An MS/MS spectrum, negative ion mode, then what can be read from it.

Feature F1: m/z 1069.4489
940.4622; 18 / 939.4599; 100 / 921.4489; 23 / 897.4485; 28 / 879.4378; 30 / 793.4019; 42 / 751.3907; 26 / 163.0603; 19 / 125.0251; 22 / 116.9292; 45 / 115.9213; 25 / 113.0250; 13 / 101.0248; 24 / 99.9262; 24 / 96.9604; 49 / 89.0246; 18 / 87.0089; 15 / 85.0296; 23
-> By mass alone: 113.0250 C5H5O3-, 101.0248 C4H5O3-, 89.0246 C3H5O3-, 87.0089 C3H3O3-, 85.0296 C4H5O2-. No confident formula. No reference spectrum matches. CE 27.5.

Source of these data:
Species named by the depositors: Dioscorea bulbifera
Mass spectrometer: Q Exactive
Study: Reference metabolome of Dioscorea bulbifera, several tissues, redundant spectra removed
